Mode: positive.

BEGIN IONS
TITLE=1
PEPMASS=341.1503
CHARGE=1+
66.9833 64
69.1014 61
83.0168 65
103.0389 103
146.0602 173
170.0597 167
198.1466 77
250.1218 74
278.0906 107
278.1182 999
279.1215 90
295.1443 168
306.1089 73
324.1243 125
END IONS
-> Mass differences fit NH3 to 324.1243, CH2O2 to 295.1443. Tentative formulas, best first: C19H21N2O4+ (score 0.93, explains 57%). If right, neutral C19H20N2O4, [M+H]+. Assuming C19H21N2O4+: main product ions: 324.1243 C19H18NO4+, 295.1443 C18H19N2O2+, 278.1182 C18H16NO2+, 170.0597 C11H8NO+, 146.0602 C9H8NO+, 103.0389 C4H7O3+. tR 2.3 min.

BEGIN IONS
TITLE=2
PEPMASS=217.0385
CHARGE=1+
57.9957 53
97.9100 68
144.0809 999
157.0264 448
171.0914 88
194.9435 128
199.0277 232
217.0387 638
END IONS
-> Mass differences fit H2O to 199.0277. tR 1.7 min.

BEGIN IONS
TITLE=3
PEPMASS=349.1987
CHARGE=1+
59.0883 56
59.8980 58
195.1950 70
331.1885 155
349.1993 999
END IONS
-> Best ion formula, uncertain: C18H30NaO5+. tR 3.0 min.

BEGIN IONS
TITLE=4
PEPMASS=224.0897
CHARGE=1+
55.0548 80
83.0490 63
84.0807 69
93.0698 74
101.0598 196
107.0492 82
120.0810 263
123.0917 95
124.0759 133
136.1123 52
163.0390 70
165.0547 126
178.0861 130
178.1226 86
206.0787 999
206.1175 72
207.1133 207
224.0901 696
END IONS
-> Mass differences fit H2O to 206.0787. By mass alone: 124.0759 C7H10NO+, 101.0598 C5H9O2+, 93.0698 C7H9+, 84.0807 C5H10N+, 83.0490 C5H7O+. Tentative formulas, best first: C9H15NNaO4+ (score 0.31, explains 64%). tR 0.6 min.

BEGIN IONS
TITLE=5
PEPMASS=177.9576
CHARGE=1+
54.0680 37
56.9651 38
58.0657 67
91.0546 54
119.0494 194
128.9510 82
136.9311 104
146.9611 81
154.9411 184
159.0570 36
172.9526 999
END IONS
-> Reads as inorganic or metal-containing ion. Estimated probability 0.80. tR 1.1 min.

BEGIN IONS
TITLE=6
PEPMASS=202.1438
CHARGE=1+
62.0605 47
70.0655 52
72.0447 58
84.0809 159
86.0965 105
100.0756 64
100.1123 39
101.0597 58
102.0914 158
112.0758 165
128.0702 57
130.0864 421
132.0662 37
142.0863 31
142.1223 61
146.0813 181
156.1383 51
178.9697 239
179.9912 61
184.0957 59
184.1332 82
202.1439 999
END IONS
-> C10H20NO3+; most likely C10H19NO3 as [M+H]+. No structure assigned. Estimated probability 0.82. tR 0.5 min.
Structure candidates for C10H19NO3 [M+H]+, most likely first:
  30% CC(=O)CC(C)NC(C(=O)O)C(C)C
  70% none of these
Peak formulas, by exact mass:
  202.1439 C10H20NO3+ (precursor)
  184.1332 C10H18NO2+ loss of H2O
  156.1383 C9H18NO+ loss of CH2O2
  146.0813 C6H12NO3+ loss of C4H8
  142.1223 C8H16NO+ loss of C2H4O2
  142.0863 C7H12NO2+ loss of C3H8O
  132.0662 C5H10NO3+ loss of C5H10
  130.0864 C6H12NO2+ loss of C4H8O
  128.0702 C6H10NO2+ loss of C4H10O
  112.0758 C6H10NO+ loss of C4H10O2
  102.0914 C5H12NO+ loss of C5H8O2
  101.0597 C5H9O2+ loss of C5H11NO
  100.1123 C6H14N+ loss of C4H6O3
  100.0756 C5H10NO+ loss of C5H10O2
  86.0965 C5H12N+ loss of C5H8O3
  84.0809 C5H10N+ loss of C5H10O3
  72.0447 C3H6NO+ loss of C7H14O2
  70.0655 C4H8N+ loss of C6H12O3
  62.0605 C2H8NO+ loss of C8H12O2

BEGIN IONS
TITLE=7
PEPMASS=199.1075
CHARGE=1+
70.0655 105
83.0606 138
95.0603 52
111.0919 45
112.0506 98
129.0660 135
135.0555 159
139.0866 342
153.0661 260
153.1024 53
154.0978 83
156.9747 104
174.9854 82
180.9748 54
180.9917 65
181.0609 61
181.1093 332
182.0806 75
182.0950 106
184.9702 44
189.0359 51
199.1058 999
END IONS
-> Mass differences fit NH3 to 182.0806, C2H6O to 153.0661, C2H4O2 to 139.0866, C5H7NO3 to 70.0655. By mass alone: 154.0978 C7H12N3O+, 153.1024 C8H13N2O+, 153.0661 C7H9N2O2+, 139.0866 C7H11N2O+, 129.0660 C5H9N2O2+, 111.0919 C6H11N2+, 95.0603 C5H7N2+, 83.0606 C4H7N2+, 70.0655 C4H8N+. tR 0.3 min.

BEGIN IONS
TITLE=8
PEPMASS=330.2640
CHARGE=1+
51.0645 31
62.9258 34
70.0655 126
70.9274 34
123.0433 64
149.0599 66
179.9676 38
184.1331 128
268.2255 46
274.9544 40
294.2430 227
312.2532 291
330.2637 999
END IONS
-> C18H36NO4+; most likely C18H35NO4 as [M+H]+. No structure assigned. Estimated probability 0.86. tR 2.9 min.
Peak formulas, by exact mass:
  330.2637 C18H36NO4+ (precursor)
  312.2532 C18H34NO3+ loss of H2O
  294.2430 C18H32NO2+ loss of 2 H2O
  184.1331 C10H18NO2+ loss of C8H18O2
  149.0599 C9H9O2+ loss of C9H27NO2
  123.0433 C7H7O2+
  70.0655 C4H8N+

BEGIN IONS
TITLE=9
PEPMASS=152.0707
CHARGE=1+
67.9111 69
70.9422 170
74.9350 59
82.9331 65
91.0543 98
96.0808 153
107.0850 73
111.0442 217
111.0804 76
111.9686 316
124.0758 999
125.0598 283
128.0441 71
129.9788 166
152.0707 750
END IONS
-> Ion formula C8H10NO2+; adduct and structure open. A better scan would help confirm this. Estimated probability 0.97. tR 0.8 min.
Peak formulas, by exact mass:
  152.0707 C8H10NO2+ (precursor)
  125.0598 C7H9O2+ loss of HCN
  124.0758 C7H10NO+ loss of CO
  111.0442 C6H7O2+ loss of C2H3N
  96.0808 C6H10N+ loss of C2O2
  91.0543 C7H7+ loss of CH3NO2

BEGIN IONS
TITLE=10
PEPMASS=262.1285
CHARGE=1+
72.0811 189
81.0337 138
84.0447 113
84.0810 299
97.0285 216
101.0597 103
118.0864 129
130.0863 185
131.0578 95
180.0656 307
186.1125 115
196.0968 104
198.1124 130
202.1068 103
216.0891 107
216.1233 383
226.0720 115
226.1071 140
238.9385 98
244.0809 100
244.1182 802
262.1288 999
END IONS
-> C11H20NO6+; most likely C11H19NO6 as [M+H]+. No structure assigned. Estimated probability 0.74. tR 0.3 min.
Peak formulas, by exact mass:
  262.1288 C11H20NO6+ (precursor)
  244.1182 C11H18NO5+ loss of H2O
  226.1071 C11H16NO4+ loss of 2 H2O
  216.1233 C10H18NO4+ loss of CH2O2
  202.1068 C9H16NO4+ loss of C2H4O2
  198.1124 C10H16NO3+ loss of CH2O2 + H2O
  196.0968 C10H14NO3+ loss of CH6O3
  186.1125 C9H16NO3+ loss of C2H4O3
  180.0656 C9H10NO3+ loss of C2H10O3
  130.0863 C6H12NO2+ loss of C5H8O4
  118.0864 C5H12NO2+ loss of C6H8O4
  101.0597 C5H9O2+ loss of C6H11NO4
  97.0285 C5H5O2+ loss of C6H15NO4
  84.0810 C5H10N+ loss of C6H10O6
  84.0447 C4H6NO+ loss of C7H14O5
  81.0337 C5H5O+ loss of C6H15NO5
  72.0811 C4H10N+ loss of C7H10O6

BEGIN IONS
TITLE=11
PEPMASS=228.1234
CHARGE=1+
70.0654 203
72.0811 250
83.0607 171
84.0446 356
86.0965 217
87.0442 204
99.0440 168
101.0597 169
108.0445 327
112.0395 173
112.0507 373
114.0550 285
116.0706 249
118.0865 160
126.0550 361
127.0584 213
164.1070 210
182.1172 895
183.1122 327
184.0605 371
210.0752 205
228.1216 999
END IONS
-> Mass differences fit CH2O2 to 182.1172, CH2O2 + H2O to 164.1070. By mass alone: 164.1070 C10H14NO+, 126.0550 C6H8NO2+, 118.0865 C5H12NO2+, 116.0706 C5H10NO2+, 114.0550 C5H8NO2+, 112.0395 C5H6NO2+, 108.0445 C6H6NO+, 101.0597 C5H9O2+, 99.0440 C5H7O2+, 87.0442 C4H7O2+, 86.0965 C5H12N+, 84.0446 C4H6NO+, 83.0607 C4H7N2+, 72.0811 C4H10N+, 70.0654 C4H8N+. tR 0.4 min.

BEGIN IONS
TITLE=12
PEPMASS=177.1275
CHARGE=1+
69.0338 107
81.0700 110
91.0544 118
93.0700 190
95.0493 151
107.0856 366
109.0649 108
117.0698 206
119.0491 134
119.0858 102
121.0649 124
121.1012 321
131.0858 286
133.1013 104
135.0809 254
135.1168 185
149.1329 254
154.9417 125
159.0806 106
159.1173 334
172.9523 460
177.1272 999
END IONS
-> Ion formula C12H17O+; adduct and structure open. Estimated probability 1.00. tR 2.5 min.
Peak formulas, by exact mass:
  177.1272 C12H17O+ (precursor)
  159.1173 C12H15+ loss of H2O
  149.1329 C11H17+ loss of CO
  135.1168 C10H15+ loss of C2H2O
  135.0809 C9H11O+ loss of C3H6
  133.1013 C10H13+ loss of C2H4O
  131.0858 C10H11+ loss of C2H6O
  121.1012 C9H13+ loss of C3H4O
  121.0649 C8H9O+ loss of C4H8
  119.0858 C9H11+ loss of C3H6O
  119.0491 C8H7O+ loss of C4H10
  117.0698 C9H9+ loss of C3H8O
  109.0649 C7H9O+ loss of C5H8
  107.0856 C8H11+ loss of C4H6O
  95.0493 C6H7O+ loss of C6H10
  93.0700 C7H9+ loss of C5H8O
  91.0544 C7H7+ loss of C5H10O
  81.0700 C6H9+ loss of C6H8O
  69.0338 C4H5O+ loss of C8H12

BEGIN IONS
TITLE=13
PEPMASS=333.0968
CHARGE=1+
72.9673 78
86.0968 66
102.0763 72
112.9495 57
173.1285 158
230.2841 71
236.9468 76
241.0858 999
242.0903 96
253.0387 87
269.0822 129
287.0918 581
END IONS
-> Ion formula C17H17O7+; adduct and structure open. A better scan would help confirm this. Estimated probability 0.96. tR 2.6 min.
Peak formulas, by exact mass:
  287.0918 C16H15O5+ loss of CH2O2
  241.0858 C15H13O3+ loss of C2H4O4

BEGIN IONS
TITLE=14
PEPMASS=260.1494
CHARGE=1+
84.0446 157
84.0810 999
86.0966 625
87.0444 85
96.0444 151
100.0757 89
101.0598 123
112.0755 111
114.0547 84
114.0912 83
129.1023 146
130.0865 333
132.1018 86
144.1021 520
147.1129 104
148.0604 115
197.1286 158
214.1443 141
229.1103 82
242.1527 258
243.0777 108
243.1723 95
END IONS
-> Mass differences fit CH2O2 to 214.1443. Tentative formulas, best first: C12H22NO5+ (score 0.80, explains 74%). If right, neutral C12H21NO5, [M+H]+. Assuming C12H22NO5+: fragment formulas: 214.1443 C11H20NO3+, 148.0604 C5H10NO4+, 144.1021 C7H14NO2+, 132.1018 C6H14NO2+, 130.0865 C6H12NO2+, 114.0912 C6H12NO+, 114.0547 C5H8NO2+, 112.0755 C6H10NO+, 101.0598 C5H9O2+, 100.0757 C5H10NO+, 96.0444 C5H6NO+, 87.0444 C4H7O2+, 86.0966 C5H12N+, 84.0810 C5H10N+, 84.0446 C4H6NO+. tR 0.5 min.

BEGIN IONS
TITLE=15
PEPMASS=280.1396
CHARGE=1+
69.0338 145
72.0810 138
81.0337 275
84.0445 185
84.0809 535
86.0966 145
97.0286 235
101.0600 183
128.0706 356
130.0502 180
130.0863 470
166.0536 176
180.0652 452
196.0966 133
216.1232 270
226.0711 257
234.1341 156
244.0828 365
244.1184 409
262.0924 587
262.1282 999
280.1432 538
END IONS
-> Mass differences fit H2O to 262.1282, 2 H2O to 244.1184, CH2O2 to 234.1341, CH2O2 + H2O to 216.1232. By mass alone: 130.0863 C6H12NO2+, 130.0502 C5H8NO3+, 128.0706 C6H10NO2+, 101.0600 C5H9O2+, 86.0966 C5H12N+, 84.0809 C5H10N+, 84.0445 C4H6NO+, 72.0810 C4H10N+, 69.0338 C4H5O+. tR 0.4 min.

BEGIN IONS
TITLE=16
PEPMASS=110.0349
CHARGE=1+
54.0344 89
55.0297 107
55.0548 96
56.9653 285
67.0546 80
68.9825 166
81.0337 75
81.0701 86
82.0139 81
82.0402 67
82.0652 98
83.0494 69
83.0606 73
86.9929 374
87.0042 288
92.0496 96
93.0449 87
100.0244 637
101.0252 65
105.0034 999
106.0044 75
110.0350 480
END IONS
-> Ion formula C4H4N3O+; adduct and structure open. Possibly formed in the source. Much of the strong signal is not assigned to this ion. tR 0.4 min.

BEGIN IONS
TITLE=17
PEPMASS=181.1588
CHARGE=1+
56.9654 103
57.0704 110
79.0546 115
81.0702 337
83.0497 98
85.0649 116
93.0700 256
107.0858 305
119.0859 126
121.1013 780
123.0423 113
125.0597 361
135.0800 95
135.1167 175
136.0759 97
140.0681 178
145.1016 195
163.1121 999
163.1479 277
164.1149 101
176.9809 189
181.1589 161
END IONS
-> C12H21O+; most likely C12H20O as [M+H]+. No structure assigned. Estimated probability 0.81. tR 2.6 min.
Peak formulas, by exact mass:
  181.1589 C12H21O+ (precursor)
  163.1479 C12H19+ loss of H2O
  135.1167 C10H15+ loss of C2H6O
  121.1013 C9H13+ loss of C3H8O
  119.0859 C9H11+ loss of C3H10O
  107.0858 C8H11+ loss of C4H10O
  93.0700 C7H9+ loss of C5H12O
  85.0649 C5H9O+ loss of C7H12
  83.0497 C5H7O+ loss of C7H14
  81.0702 C6H9+ loss of C6H12O
  79.0546 C6H7+ loss of C6H14O
  57.0704 C4H9+ loss of C8H12O

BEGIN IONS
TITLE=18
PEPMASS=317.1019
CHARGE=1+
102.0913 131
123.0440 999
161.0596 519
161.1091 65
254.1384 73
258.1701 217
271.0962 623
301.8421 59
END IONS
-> C17H17O6+; most likely C17H16O6 as [M+H]+. No structure assigned. Estimated probability 0.82. tR 2.2 min.
Peak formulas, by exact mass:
  271.0962 C16H15O4+ loss of CH2O2
  161.0596 C10H9O2+ loss of C7H8O4
  123.0440 C7H7O2+ loss of C10H10O4

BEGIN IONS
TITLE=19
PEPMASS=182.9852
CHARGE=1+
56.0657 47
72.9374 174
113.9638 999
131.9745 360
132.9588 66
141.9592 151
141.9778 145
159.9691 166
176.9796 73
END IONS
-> Reads as inorganic or metal-containing ion. Estimated probability 0.80. tR 0.1 min.

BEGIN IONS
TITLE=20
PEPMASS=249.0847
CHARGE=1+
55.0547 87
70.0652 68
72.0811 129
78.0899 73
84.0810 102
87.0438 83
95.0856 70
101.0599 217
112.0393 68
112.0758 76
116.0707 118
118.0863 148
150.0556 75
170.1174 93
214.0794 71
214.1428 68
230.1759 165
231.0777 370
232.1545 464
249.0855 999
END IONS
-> Ion formula C10H14N2NaO4+; adduct and structure open. Another ion of the same compound would help confirm this. tR 0.5 min.

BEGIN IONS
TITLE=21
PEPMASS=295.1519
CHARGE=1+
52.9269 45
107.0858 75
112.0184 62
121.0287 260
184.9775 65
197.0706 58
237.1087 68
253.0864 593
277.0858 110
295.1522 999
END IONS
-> Best ion formula, uncertain: C14H24NaO5+. A better scan would help confirm this. tR 2.9 min.

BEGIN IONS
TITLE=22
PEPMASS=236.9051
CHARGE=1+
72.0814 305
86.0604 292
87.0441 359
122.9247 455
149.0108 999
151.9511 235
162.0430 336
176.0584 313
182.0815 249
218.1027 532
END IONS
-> No annotation. tR 0.3 min.

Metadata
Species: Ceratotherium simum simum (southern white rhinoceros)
MS platform: Q Exactive
Sample metadata: setting: zoo; method: C18 reverse phase, positive ESI, Q Exactive; health: healthy; latitude and longitude as deposited: 32.88 N, 117.23 W; extract: methanol-water (1:1); sex: female; material: feces
Title: SD Zoo - Rhino fecal samples 2019
Keywords: Rhino, fecal
